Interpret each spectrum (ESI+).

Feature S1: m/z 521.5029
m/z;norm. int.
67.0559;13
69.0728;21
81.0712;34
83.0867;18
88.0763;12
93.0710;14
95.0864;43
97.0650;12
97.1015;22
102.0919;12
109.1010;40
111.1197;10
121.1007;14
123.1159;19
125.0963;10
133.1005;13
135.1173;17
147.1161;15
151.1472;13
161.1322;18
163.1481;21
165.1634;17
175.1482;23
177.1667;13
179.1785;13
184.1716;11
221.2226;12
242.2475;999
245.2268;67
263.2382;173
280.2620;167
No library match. Formula candidates: C33H65N2O2+, score 0.38. RT = 8.4 min

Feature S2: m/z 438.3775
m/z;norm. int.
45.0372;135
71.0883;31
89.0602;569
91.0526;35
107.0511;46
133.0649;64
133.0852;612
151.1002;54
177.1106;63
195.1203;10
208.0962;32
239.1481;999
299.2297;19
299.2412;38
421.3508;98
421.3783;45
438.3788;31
Likely formula C23H48O6 ([M+NH4]+, ion C23H52NO6+). (p = 0.87). RT = 8.3 min.
Chance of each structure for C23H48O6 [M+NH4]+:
- 2-[2-[2-[2-(2-tridecoxyethoxy)ethoxy]ethoxy]ethoxy]ethanol, CCCCCCCCCCCCCOCCOCCOCCOCCOCCO 20%
- CCCCCCCCCCCC(C)OCCOCCOCCOCCOCCO (in silico) 11%
- none of these 69%
Peaks:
- 133.0649 = C9H9O+
- 239.1481 = C10H23O6+
- 421.3508 = C23H49O6+
- 438.3788 = C23H52NO6+ (precursor)

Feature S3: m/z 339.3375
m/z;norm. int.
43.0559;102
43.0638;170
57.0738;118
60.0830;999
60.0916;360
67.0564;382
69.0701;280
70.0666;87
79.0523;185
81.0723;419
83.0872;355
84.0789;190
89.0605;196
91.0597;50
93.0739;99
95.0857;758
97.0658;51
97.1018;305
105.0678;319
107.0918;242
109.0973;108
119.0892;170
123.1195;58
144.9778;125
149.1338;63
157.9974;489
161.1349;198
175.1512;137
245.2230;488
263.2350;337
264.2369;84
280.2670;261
Best ion formula, uncertain: C21H43N2O+. This scan alone may not settle the call. Much of the strong signal is not assigned to this ion. RT = 8.4 min

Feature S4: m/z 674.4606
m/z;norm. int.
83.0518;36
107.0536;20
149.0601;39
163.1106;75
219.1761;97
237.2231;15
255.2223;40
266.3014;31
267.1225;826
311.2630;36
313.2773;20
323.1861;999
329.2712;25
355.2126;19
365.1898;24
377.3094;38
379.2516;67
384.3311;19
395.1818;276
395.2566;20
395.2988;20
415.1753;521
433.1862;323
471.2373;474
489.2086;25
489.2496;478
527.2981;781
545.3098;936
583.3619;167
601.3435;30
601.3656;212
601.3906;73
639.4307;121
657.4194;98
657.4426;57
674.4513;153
Likely CC(C)(C)c1cc(CCC(=O)OCC(CO)(CO)COC(=O)CCc2cc(C(C)(C)C)c(O)c(C(C)(C)C)c2)cc(C(C)(C)C)c1O (C39H60O8, [M+NH4]+). (p = 0.70). RT = 8.3 min.
Chance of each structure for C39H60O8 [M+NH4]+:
- CC(C)(C)c1cc(CCC(=O)OCC(CO)(CO)COC(=O)CCc2cc(C(C)(C)C)c(O)c(C(C)(C)C)c2)cc(C(C)(C)C)c1O 70%
- none of these 30%
Peaks:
- 163.1106 = C11H15O+
- 219.1761 = C15H23O+ from *Cc1cc(C(C)(C)C)c(O)c(C(C)(C)C)c1
- 267.1225 = C14H19O5+
- 323.1861 = C18H27O5+
- 433.1862 = C23H29O8+
- 489.2496 = C27H37O8+
- 545.3098 = C31H45O8+
- 639.4307 = C39H59O7+
- 657.4426 = C39H61O8+

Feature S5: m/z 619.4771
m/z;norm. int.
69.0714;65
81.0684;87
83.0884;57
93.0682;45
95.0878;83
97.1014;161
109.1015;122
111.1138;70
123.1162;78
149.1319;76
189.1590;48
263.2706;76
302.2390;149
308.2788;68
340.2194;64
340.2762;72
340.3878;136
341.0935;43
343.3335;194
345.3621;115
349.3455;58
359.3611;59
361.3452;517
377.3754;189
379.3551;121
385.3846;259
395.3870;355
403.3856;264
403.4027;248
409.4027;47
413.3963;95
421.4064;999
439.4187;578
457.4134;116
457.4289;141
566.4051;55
Best ion formula, uncertain: C34H67O9+. (p = 0.63). RT = 8.4 min.
Chance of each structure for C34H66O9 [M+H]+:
- 1-(O-glucopyranosyl)-3-keto-(1,25R,27R)-octacosanetriol, CC(O)CC(O)CCCCCCCCCCCCCCCCCCCCCC(=O)CCOC1OC(CO)C(O)C(O)C1O 32%
- CC(O)CC(=O)CCCCCCCCCCCCCCCCCCCCCC(O)CCOC1OC(CO)C(O)C(O)C1O 14%
- CC(=O)CC(O)CCCCCCCCCCCCCCCCCCCCCC(O)CCOC1OC(CO)C(O)C(O)C1O 9%
- none of these 45%
Peaks:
- 69.0714 = C5H9+
- 97.1014 = C7H13+
- 109.1015 = C8H13+
- 123.1162 = C9H15+
- 149.1319 = C11H17+
- 349.3455 = C24H45O+
- 377.3754 = C26H49O+
- 379.3551 = C25H47O2+
- 395.3870 = C26H51O2+
- 409.4027 = C27H53O2+
- 413.3963 = C26H53O3+
- 421.4064 = C28H53O2+
- 439.4187 = C28H55O3+
- 457.4289 = C28H57O4+

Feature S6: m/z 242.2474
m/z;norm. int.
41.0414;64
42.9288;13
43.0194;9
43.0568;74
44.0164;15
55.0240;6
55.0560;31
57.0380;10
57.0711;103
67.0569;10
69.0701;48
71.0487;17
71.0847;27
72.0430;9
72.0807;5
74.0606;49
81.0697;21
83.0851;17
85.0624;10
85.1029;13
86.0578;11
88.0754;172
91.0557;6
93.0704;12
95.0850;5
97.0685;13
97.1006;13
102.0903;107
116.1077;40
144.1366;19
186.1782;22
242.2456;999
Tentatively Pentadecanamide, CCCCCCCCCCCCCCC(N)=O or a related isomer (C15H31NO, [M+H]+). (p = 0.52). RT = 8.4 min.
Chance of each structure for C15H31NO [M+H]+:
- Pentadecanamide, CCCCCCCCCCCCCCC(N)=O 29%
- none of these 71%
Peaks:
- 43.0194 = C2H3O+
- 57.0711 = C4H9+
- 69.0701 = C5H9+
- 71.0487 = C4H7O+
- 71.0847 = C5H11+
- 72.0430 = C3H6NO+
- 74.0606 = C3H8NO+
- 81.0697 = C6H9+
- 83.0851 = C6H11+
- 88.0754 = C4H10NO+
- 93.0704 = C7H9+
- 97.1006 = C7H13+
- 102.0903 = C5H12NO+
- 116.1077 = C6H14NO+
- 242.2456 = C15H32NO+ (precursor)

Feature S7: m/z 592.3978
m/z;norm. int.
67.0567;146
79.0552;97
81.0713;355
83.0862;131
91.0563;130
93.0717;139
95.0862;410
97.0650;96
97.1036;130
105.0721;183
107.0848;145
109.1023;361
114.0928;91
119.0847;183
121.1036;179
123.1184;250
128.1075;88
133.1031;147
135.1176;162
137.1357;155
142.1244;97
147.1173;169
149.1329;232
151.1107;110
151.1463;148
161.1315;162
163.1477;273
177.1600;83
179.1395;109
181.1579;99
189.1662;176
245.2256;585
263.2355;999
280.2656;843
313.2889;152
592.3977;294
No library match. No confident formula. Small ions: 149.1329 C11H17+, 147.1173 C11H15+, 135.1176 C10H15+, 123.1184 C9H15+, 114.0928 C6H12NO+, 109.1023 C8H13+, 95.0862 C7H11+, 83.0862 C6H11+, 81.0713 C6H9+, 79.0552 C6H7+. RT = 8.3 min

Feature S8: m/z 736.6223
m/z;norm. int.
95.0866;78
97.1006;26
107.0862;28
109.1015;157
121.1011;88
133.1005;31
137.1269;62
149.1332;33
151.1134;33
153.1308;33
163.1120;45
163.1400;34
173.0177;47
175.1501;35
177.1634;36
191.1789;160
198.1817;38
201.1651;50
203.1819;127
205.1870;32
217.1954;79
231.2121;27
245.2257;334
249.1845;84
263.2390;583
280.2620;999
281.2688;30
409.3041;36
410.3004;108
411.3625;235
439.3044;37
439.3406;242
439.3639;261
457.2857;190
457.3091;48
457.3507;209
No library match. No confident formula. Small ions: 109.1015 C8H13+, 95.0866 C7H11+. RT = 8.4 min

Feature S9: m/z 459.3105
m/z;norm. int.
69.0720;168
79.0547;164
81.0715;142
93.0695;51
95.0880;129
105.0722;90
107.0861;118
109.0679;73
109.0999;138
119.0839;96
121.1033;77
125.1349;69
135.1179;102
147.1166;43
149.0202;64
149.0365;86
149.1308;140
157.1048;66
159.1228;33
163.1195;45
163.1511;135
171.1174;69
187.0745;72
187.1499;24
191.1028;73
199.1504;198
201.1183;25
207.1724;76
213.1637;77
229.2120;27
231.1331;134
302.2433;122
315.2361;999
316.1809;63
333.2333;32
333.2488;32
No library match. No confident formula. Small ions: 171.1174 C13H15+, 135.1179 C10H15+, 107.0861 C8H11+, 81.0715 C6H9+, 79.0547 C6H7+. RT = 8.4 min

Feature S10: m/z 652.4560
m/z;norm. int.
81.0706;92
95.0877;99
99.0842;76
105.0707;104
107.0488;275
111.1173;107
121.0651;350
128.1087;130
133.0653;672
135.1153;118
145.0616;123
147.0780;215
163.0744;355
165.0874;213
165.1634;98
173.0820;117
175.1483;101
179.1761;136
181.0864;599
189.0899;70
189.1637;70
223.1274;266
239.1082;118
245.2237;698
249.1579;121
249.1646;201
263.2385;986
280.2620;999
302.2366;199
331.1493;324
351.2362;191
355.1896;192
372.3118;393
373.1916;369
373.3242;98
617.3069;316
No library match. No confident formula. Small ions: 111.1173 C8H15+, 105.0707 C8H9+, 81.0706 C6H9+. RT = 8.3 min

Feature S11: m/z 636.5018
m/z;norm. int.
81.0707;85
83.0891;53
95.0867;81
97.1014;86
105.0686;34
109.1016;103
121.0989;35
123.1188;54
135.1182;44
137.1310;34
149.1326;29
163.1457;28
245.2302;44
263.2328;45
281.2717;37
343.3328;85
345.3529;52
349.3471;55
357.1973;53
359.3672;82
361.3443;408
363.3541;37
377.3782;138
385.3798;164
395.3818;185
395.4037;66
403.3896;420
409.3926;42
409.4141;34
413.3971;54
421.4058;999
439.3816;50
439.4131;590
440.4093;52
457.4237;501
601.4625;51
Likely formula C34H66O9 ([M+NH4]+, ion C34H70NO9+). RT = 8.4 min

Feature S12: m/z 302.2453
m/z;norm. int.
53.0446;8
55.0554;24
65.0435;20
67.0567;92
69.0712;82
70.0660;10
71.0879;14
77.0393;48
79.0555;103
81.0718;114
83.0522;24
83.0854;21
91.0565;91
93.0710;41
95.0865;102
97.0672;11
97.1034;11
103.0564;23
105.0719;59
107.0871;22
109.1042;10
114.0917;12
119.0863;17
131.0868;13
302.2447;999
Composition C18H33NNaO+; not identified further. Another ion of the same compound would help confirm this. (p = 0.98). RT = 8.3 min.
Peaks:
- 55.0554 = C4H7+
- 69.0712 = C5H9+
- 70.0660 = C4H8N+
- 77.0393 = C6H5+
- 79.0555 = C6H7+
- 83.0854 = C6H11+
- 93.0710 = C7H9+
- 95.0865 = C7H11+
- 107.0871 = C8H11+
- 114.0917 = C6H12NO+
- 119.0863 = C9H11+
- 131.0868 = C10H11+
- 302.2447 = C18H33NNaO+ (precursor)

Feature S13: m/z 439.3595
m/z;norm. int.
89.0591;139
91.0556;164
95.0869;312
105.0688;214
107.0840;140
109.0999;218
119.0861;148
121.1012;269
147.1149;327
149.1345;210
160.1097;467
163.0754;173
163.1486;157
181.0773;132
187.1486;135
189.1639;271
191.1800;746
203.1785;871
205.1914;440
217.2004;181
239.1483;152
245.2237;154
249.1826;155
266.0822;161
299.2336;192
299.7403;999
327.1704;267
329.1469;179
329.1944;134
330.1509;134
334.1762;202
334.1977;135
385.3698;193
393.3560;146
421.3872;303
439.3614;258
Best ion formula, uncertain: C30H47O2+. RT = 8.4 min

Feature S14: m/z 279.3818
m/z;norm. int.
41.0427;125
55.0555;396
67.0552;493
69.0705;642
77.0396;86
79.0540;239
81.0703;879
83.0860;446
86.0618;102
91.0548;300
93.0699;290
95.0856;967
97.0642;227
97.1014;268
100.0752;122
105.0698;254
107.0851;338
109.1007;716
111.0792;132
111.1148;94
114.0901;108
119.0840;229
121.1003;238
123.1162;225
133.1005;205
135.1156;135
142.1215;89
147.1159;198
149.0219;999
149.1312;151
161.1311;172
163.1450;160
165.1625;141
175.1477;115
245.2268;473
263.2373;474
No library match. No confident formula. Small ions: 77.0396 C6H5+, 69.0705 C5H9+, 67.0552 C5H7+, 55.0555 C4H7+. RT = 8.4 min

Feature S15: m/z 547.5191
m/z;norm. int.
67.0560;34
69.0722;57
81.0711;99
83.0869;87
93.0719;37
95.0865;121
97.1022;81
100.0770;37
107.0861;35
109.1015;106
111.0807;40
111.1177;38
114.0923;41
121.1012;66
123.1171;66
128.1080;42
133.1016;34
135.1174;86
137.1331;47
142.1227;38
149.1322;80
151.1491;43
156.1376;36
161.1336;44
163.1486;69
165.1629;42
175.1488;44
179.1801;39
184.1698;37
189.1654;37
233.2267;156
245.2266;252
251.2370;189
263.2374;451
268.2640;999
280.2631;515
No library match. Formula candidates: C35H67N2O2+, score 0.52. If C35H67N2O2+: fragments: 280.2631 C18H34NO+, 268.2640 C17H34NO+, 263.2374 C18H31O+, 251.2370 C17H31O+, 245.2266 C18H29+, 233.2267 C17H29+, 175.1488 C13H19+, 165.1629 C12H21+, 163.1486 C12H19+, 161.1336 C12H17+, 151.1491 C11H19+, 149.1322 C11H17+, 137.1331 C10H17+, 135.1174 C10H15+, 128.1080 C7H14NO+, 123.1171 C9H15+, 121.1012 C9H13+, 114.0923 C6H12NO+, 111.0807 C7H11O+, 109.1015 C8H13+, 97.1022 C7H13+, 95.0865 C7H11+, 83.0869 C6H11+, 81.0711 C6H9+. RT = 8.5 min

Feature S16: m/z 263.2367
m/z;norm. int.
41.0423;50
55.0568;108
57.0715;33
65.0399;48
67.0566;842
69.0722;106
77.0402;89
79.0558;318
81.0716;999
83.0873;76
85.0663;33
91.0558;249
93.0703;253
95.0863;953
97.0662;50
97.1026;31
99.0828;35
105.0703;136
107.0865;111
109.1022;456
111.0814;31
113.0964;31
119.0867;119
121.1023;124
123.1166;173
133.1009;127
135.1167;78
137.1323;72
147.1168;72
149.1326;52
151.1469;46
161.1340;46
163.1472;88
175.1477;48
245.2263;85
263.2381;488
Composition C18H31O+; not identified further. (p = 1.00). RT = 8.4 min.
Peaks:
- 65.0399 = C5H5+
- 77.0402 = C6H5+
- 79.0558 = C6H7+
- 91.0558 = C7H7+
- 93.0703 = C7H9+
- 95.0863 = C7H11+
- 97.0662 = C6H9O+
- 105.0703 = C8H9+
- 107.0865 = C8H11+
- 109.1022 = C8H13+
- 119.0867 = C9H11+
- 121.1023 = C9H13+
- 123.1166 = C9H15+
- 133.1009 = C10H13+
- 135.1167 = C10H15+
- 137.1323 = C10H17+
- 147.1168 = C11H15+
- 149.1326 = C11H17+
- 151.1469 = C11H19+
- 161.1340 = C12H17+
- 163.1472 = C12H19+
- 175.1477 = C13H19+
- 245.2263 = C18H29+
- 263.2381 = C18H31O+ (precursor)

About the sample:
Source given for the study: unidentified soil organisms
MS platform: TripleTOF 5600
Sample: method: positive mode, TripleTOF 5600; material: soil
Dataset: Nitrogen deposition soil samples
